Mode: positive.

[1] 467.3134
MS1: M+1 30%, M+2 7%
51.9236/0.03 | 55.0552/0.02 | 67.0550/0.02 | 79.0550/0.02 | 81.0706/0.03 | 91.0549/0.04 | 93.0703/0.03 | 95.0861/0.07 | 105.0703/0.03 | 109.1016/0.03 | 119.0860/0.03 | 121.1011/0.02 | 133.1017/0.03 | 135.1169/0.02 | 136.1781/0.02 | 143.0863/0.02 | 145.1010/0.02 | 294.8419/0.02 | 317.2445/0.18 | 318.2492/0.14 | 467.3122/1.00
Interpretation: Small ions: 143.0863 C11H11+, 133.1017 C10H13+, 119.0860 C9H11+, 109.1016 C8H13+, 105.0703 C8H9+, 95.0861 C7H11+, 93.0703 C7H9+, 91.0549 C7H7+, 81.0706 C6H9+, 79.0550 C6H7+, 67.0550 C5H7+. It comes off at 8.8 min. Collision energy 60.

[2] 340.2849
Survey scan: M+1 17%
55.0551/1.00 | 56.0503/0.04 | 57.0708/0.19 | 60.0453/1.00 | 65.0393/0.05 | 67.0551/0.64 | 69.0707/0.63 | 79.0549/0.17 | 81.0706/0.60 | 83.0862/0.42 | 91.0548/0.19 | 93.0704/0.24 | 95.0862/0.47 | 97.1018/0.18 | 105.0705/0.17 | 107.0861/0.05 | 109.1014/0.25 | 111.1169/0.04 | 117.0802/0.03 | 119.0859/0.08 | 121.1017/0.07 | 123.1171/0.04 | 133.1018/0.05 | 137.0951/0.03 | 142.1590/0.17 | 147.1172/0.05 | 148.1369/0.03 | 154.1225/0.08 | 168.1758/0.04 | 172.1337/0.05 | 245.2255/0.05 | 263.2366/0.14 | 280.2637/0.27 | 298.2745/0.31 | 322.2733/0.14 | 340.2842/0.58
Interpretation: Mass differences fit C2H2O to 298.2745. Small ions: 172.1337 C9H18NO2+, 121.1017 C9H13+, 119.0859 C9H11+, 109.1014 C8H13+, 105.0705 C8H9+, 97.1018 C7H13+, 95.0862 C7H11+, 93.0704 C7H9+, 91.0548 C7H7+, 83.0862 C6H11+, 81.0706 C6H9+, 79.0549 C6H7+, 69.0707 C5H9+. It comes off at 9.3 min. Collision energy 60.

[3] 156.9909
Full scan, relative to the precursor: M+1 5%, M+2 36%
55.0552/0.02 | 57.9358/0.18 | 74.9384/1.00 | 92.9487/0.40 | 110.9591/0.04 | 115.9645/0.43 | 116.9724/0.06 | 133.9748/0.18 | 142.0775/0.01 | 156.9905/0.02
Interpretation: Reads as inorganic or metal-containing ion. (p = 0.80). It comes off at 9.4 min. Collision energy 60.

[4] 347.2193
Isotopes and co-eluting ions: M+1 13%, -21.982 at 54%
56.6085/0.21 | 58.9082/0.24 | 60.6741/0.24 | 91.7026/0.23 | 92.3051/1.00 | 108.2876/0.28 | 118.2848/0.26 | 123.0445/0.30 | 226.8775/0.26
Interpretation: Ion formula probably C19H32NaO4+. This ion alone may not settle the call. Some main peaks are unassigned, so the spectrum may be mixed. It comes off at 9.5 min. Collision energy 60.

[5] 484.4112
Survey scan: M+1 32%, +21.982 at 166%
55.0551/0.25 C4H7+ | 57.0582/0.03 | 57.0708/0.02 | 58.0661/0.07 C3H8N+ | 59.0501/0.06 C3H7O+ | 72.0816/1.00 C4H10N+ | 73.0292/0.01 | 76.0765/0.36 C3H10NO+ | 86.0607/0.02 | 87.0447/0.02 | 157.1340/0.03 | 175.1443/0.09 C8H19N2O2+ | 310.2723/0.02
Interpretation: Ion formula probably C27H54N3O4+. This ion alone may not settle the call. (p = 0.82). It comes off at 9.7 min. Collision energy 60.

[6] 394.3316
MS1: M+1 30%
55.0552/0.12 C4H7+ | 57.0708/0.06 C4H9+ | 65.0394/0.01 | 67.0551/0.25 C5H7+ | 69.0707/0.17 C5H9+ | 71.0862/0.01 | 73.0291/0.08 C3H5O2+ | 79.0549/0.11 C6H7+ | 81.0706/0.21 C6H9+ | 82.0738/0.01 | 83.0863/0.01 | 86.0971/1.00 C5H12N+ | 89.0603/0.04 | 91.0549/0.08 C7H7+ | 93.0705/0.09 C7H9+ | 95.0861/0.15 C7H11+ | 97.1017/0.01 | 105.0703/0.06 C8H9+ | 107.0860/0.06 C8H11+ | 108.0892/0.01 | 109.1015/0.06 C8H13+ | 117.0699/0.01 | 119.0860/0.07 C9H11+ | 121.1015/0.05 C9H13+ | 123.1171/0.01 | 124.1205/0.01 | 131.0853/0.01 | 132.1022/0.26 C6H14NO2+ | 133.0863/0.01 | 133.1016/0.04 C10H13+ | 135.1171/0.01 | 145.1006/0.01 | 146.1050/0.01 | 149.1329/0.01 | 187.1468/0.01 | 377.2625/0.01
Interpretation: Ion formula probably C24H44NO3+. The call may need more than this one scan. (p = 0.62). It comes off at 10.4 min. Collision energy 60.

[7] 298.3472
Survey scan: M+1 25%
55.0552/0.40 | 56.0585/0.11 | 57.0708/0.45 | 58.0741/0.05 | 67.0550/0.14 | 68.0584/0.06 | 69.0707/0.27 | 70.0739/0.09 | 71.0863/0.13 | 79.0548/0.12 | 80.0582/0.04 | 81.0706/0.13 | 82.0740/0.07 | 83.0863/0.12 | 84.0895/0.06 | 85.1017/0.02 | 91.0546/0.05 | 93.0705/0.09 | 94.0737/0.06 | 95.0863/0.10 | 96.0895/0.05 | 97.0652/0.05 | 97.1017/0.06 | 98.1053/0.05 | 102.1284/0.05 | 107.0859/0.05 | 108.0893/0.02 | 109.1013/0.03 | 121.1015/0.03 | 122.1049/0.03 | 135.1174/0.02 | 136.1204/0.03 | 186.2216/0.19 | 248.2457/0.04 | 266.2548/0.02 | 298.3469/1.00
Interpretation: Composition C20H44N+; not identified further. It comes off at 10.6 min. Collision energy 60.

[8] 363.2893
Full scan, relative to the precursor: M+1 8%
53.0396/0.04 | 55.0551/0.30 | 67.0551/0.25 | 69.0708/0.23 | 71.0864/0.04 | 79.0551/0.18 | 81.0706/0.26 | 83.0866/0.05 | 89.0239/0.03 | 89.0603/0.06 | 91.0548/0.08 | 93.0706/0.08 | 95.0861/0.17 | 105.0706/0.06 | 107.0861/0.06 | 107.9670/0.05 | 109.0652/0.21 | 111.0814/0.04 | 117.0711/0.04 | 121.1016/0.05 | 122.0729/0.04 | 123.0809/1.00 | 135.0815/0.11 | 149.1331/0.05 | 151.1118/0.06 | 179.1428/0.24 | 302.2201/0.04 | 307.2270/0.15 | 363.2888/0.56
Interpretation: Mass differences fit C4H8 to 307.2270. Small ions: 135.0815 C9H11O+, 123.0809 C8H11O+, 121.1016 C9H13+, 109.0652 C7H9O+, 107.0861 C8H11+, 105.0706 C8H9+, 95.0861 C7H11+, 93.0706 C7H9+, 91.0548 C7H7+, 89.0603 C4H9O2+, 81.0706 C6H9+, 79.0551 C6H7+. It comes off at 10.8 min. Collision energy 60.

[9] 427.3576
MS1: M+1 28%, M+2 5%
55.0552/0.39 C4H7+ | 57.0708/0.10 C4H9+ | 67.0551/0.25 C5H7+ | 69.0707/0.53 C5H9+ | 79.0550/0.12 C6H7+ | 81.0707/0.18 C6H9+ | 83.0863/0.14 C6H11+ | 91.0549/0.19 C7H7+ | 93.0705/0.06 C7H9+ | 95.0497/0.05 C6H7O+ | 95.0863/0.11 C7H11+ | 97.1017/0.06 C7H13+ | 105.0705/0.14 C8H9+ | 107.0497/0.05 C7H7O+ | 107.0861/0.11 C8H11+ | 109.1016/0.10 C8H13+ | 117.0701/0.03 | 119.0858/0.12 C9H11+ | 121.1017/0.05 C9H13+ | 122.0732/0.09 | 129.0697/0.02 | 131.0855/0.02 | 135.0803/0.06 C9H11O+ | 137.0963/0.20 C9H13O+ | 149.0961/0.15 C10H13O+ | 159.0805/0.05 C11H11O+ | 163.1127/0.07 C11H15O+ | 165.0912/1.00 C10H13O2+ | 175.0755/0.02 | 175.1120/0.05 C12H15O+ | 177.0910/0.08 C11H13O2+ | 189.0906/0.04 | 191.1067/0.05 | 203.1079/0.07 C13H15O2+ | 205.1227/0.10 C13H17O2+ | 427.3556/0.04 C29H47O2+ (precursor)
Interpretation: Tentatively CC(C)=CCCC(C)=CCCC(C)CCCC1(C)CCc2c(C)c(O)c(C)c(C)c2O1 or a related isomer (C29H46O2, [M+H]+). Likely class: Prenol lipids. (p = 0.51). It comes off at 11.2 min. Collision energy 60.
Structure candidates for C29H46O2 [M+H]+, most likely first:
  CC(C)=CCCC(C)=CCCC(C)CCCC1(C)CCc2c(C)c(O)c(C)c(C)c2O1 (0.29)
  none of these (0.71)

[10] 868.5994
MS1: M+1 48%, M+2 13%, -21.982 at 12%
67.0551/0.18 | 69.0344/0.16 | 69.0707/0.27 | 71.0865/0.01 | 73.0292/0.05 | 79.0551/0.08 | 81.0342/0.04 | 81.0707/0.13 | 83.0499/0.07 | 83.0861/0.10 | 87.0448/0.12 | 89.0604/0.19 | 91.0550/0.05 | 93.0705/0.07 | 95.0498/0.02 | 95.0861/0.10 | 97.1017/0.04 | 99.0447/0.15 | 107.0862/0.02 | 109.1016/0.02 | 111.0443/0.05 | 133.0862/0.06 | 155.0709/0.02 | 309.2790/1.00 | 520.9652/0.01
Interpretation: Small ions: 133.0862 C6H13O3+, 111.0443 C6H7O2+, 99.0447 C5H7O2+, 95.0861 C7H11+, 93.0705 C7H9+, 89.0604 C4H9O2+, 87.0448 C4H7O2+, 83.0861 C6H11+, 83.0499 C5H7O+, 81.0707 C6H9+, 79.0551 C6H7+, 69.0707 C5H9+, 69.0344 C4H5O+. It comes off at 11.2 min. Collision energy 60.

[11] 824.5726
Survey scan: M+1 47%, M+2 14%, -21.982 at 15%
59.0500/0.02 | 67.0551/0.18 C5H7+ | 69.0344/0.15 C4H5O+ | 69.0707/0.27 C5H9+ | 71.0865/0.01 | 73.0292/0.05 C3H5O2+ | 79.0551/0.08 C6H7+ | 81.0706/0.13 C6H9+ | 83.0499/0.05 C5H7O+ | 83.0863/0.12 C6H11+ | 87.0447/0.11 C4H7O2+ | 89.0603/0.16 C4H9O2+ | 91.0546/0.02 | 93.0706/0.05 C7H9+ | 95.0498/0.02 | 95.0862/0.11 C7H11+ | 97.1019/0.04 | 99.0445/0.16 C5H7O2+ | 105.0707/0.01 | 107.0859/0.02 | 109.1017/0.02 | 111.0447/0.07 C6H7O2+ | 121.1018/0.02 | 125.0603/0.01 | 133.0859/0.06 C6H13O3+ | 309.2789/1.00 | 722.0664/0.01
Interpretation: Likely formula C42H78O14 ([M+NH4]+, ion C42H82NO14+). (p = 0.77). It comes off at 11.2 min. Collision energy 60.

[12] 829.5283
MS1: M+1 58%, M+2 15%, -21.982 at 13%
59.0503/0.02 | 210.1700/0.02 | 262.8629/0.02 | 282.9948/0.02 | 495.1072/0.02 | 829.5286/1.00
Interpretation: Ion formula probably C42H78NaO14+. This ion alone may not settle the call. It comes off at 11.2 min. Collision energy 60.

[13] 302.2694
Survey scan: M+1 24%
57.0709/0.24 C4H9+ | 70.0661/0.35 C4H8N+ | 73.0293/0.72 C3H5O2+ | 88.0765/0.21 C4H10NO+ | 132.0808/0.11 | 140.0962/0.06 | 146.0966/0.06 | 256.2622/0.10 | 302.2705/1.00 C17H36NO3+ (precursor)
Interpretation: Likely formula C17H35NO3 ([M+H]+, ion C17H36NO3+). (p = 0.72). It comes off at 12.0 min. Collision energy 60.

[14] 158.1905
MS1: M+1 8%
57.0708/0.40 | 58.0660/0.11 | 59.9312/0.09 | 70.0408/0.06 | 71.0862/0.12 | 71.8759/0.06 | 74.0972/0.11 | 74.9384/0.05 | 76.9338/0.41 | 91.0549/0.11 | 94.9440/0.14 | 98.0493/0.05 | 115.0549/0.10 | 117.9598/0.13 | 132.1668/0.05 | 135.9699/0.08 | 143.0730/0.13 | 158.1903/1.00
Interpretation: Ion formula probably C10H24N+. It comes off at 12.1 min. Collision energy 60.

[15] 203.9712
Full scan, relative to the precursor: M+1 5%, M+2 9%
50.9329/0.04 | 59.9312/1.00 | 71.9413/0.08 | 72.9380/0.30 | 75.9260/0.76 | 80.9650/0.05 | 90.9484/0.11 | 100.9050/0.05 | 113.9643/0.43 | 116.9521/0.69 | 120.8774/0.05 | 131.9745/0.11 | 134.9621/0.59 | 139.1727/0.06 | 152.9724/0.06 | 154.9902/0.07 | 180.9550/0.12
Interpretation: Reads as inorganic or metal-containing ion. (p = 0.80). It comes off at 12.2 min. Collision energy 60.

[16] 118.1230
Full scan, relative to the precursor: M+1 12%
58.0660/0.07 C3H8N+ | 70.0660/0.01 | 72.0816/0.54 C4H10N+ | 73.0292/0.04 | 74.0972/0.18 C4H12N+ | 90.0922/0.01 | 95.0497/0.01 | 100.1126/0.63 C6H14N+ | 101.1159/0.02 | 118.1230/1.00 C6H16NO+ (precursor)
Interpretation: Tentatively N,N-Diethylethanolamine, CCN(CC)CCO (C6H15NO, [M+H]+). Likely class: Organonitrogen compounds. (p = 0.59). It comes off at 12.4 min. Collision energy 60.
Structure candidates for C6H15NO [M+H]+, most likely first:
  N,N-Diethylethanolamine, CCN(CC)CCO (0.59)
  none of these (0.41)

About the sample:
Sample origin: Rattus norvegicus
Instrument: Thermo Q Exactive Orbitrap
Treatment: normal saline (CCl4 model control)
Time: 2 weeks
Material: feces
Health: CCl4-induced liver fibrosis
Run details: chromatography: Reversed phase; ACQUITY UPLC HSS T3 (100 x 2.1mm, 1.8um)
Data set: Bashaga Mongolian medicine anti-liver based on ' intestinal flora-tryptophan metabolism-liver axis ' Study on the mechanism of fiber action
